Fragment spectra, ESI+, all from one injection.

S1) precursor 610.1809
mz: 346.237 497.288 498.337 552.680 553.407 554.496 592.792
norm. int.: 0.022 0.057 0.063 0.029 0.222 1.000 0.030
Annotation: Reads as siloxane background ion. This scan alone may not settle the call. RT = 3503 s

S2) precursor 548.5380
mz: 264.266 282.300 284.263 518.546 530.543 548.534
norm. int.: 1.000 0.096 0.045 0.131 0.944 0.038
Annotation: Tentative composition C36H70NO2+. Much of the strong signal is not assigned to this ion. RT = 3506 s

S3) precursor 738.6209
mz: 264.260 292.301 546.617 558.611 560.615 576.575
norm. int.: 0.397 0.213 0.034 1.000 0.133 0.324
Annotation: Composition C44H84NO7+; not identified further. This scan alone may not settle the call. RT = 3507 s

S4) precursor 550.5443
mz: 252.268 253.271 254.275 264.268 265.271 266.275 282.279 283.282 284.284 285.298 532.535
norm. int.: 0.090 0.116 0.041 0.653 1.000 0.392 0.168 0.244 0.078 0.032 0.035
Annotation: Composition C36H70NO2+; not identified further. What was isolated is the M+2 isotope of that ion. RT = 3511 s

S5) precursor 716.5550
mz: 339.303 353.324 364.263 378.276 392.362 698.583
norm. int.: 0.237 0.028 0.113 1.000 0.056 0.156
ion: [C25H39+] - [C25H34NO+] - - -
Annotation: Tentative composition C40H79NO7P+. RT = 3518 s

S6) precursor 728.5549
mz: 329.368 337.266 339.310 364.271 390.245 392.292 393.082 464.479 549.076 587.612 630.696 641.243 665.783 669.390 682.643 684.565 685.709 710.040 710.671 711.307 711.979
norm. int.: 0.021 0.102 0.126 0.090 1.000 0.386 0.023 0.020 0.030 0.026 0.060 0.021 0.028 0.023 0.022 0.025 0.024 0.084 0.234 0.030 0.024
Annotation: Tentative composition C41H79NO7P+. RT = 3522 s

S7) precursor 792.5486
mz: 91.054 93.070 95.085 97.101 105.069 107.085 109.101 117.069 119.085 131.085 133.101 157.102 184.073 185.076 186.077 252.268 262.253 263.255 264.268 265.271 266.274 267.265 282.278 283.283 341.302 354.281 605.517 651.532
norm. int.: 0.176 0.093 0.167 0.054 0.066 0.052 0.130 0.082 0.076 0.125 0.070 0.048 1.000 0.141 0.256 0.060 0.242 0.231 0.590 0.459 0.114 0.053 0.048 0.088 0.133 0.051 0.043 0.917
ion: [C7H7+] [C7H9+] [C7H11+] [C7H13+] [C8H9+] [C8H11+] [C8H13+] [C9H9+] [C9H11+] [C10H11+] [C10H13+] [C12H13+] [C5H15NO4P+] - - [C17H34N+] [C18H32N+] - [C18H34N+] - - - [C18H36NO+] - - - - -
Annotation: Composition C45H79NO8P+; not identified further. Likely class: Glycerophospholipids. This scan alone may not settle the call. RT = 3522 s

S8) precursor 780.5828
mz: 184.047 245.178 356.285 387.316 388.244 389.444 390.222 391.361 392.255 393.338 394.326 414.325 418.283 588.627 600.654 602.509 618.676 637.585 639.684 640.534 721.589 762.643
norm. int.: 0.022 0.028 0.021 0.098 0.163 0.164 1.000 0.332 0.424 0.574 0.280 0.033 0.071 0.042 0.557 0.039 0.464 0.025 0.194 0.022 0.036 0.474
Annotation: Tentative composition C45H83NO7P+. This scan alone may not settle the call. RT = 3525 s

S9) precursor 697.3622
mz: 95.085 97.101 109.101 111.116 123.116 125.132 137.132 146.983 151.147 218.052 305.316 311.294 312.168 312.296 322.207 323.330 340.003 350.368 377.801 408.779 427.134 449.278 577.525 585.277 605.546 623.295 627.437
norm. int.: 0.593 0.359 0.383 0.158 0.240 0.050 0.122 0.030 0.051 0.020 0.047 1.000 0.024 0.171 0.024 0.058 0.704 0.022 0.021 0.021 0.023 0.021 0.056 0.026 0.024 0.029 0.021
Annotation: Small ions: 137.132 C10H17+, 125.132 C9H17+, 123.116 C9H15+, 111.116 C8H15+, 109.101 C8H13+, 97.101 C7H13+, 95.085 C7H11+. Formula: undetermined. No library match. RT = 3536 s

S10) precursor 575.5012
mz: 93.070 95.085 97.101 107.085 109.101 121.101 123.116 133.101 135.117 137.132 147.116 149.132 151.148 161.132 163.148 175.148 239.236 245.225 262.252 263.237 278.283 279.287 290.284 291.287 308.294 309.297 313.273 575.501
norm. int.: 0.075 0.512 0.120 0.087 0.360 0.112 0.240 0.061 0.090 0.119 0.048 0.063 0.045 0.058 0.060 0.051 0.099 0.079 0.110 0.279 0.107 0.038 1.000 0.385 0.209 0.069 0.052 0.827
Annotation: Composition C37H67O4+; not identified further. RT = 3543 s

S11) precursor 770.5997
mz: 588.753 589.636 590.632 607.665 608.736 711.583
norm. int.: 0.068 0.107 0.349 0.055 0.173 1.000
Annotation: Composition C42H86NNaO7P+; not identified further. This scan alone may not settle the call. RT = 3545 s

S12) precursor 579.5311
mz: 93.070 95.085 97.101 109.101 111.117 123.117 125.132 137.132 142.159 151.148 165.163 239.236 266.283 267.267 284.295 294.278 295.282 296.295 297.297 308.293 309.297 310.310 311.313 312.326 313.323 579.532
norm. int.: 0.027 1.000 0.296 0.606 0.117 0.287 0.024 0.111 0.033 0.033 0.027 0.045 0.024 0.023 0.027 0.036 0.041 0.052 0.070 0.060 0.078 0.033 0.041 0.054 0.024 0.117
ion: - [C7H11+] [C7H13+] [C8H13+] [C8H15+] [C9H15+] - [C10H17+] - - - [C16H31O+] - - - - - - - - - - - - - [precursor]
Annotation: Tentative composition C37H71O4+. RT = 3551 s

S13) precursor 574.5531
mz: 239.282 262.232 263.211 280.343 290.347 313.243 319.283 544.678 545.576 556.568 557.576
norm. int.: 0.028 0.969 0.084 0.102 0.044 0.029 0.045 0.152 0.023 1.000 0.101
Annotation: Composition C38H72NO2+; not identified further. This scan alone may not settle the call. Much of the strong signal is not assigned to this ion. RT = 3555 s

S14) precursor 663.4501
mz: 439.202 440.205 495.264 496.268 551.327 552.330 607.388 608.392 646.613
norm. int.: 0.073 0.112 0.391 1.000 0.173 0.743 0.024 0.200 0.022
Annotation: [M+H]+ of C42H63O4P, probably Tris(2,4-di-tert-butylphenyl)phosphate, CC(C)(C)c1ccc(OP(=O)(Oc2ccc(C(C)(C)C)cc2C(C)(C)C)Oc2ccc(C(C)(C)C)cc2C(C)(C)C)c(C(C)(C)C)c1. Much of the strong signal is not assigned to this ion. RT = 3562 s

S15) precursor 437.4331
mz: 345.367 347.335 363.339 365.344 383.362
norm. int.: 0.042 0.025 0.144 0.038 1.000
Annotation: Tentative composition C29H57O2+. Another ion of the same compound would help confirm this. Much of the strong signal is not assigned to this ion. RT = 3568 s

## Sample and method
Species: Mus musculus
Acquired on: LTQ Orbitrap Velos
Strain: C57BL/6J
Material: brain cortex
Time: 6 days
Extract: MPLEx chloroform/methanol, lipid phase
Method: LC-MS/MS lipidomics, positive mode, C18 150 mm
Treatment: wild-type West Nile virus
Title: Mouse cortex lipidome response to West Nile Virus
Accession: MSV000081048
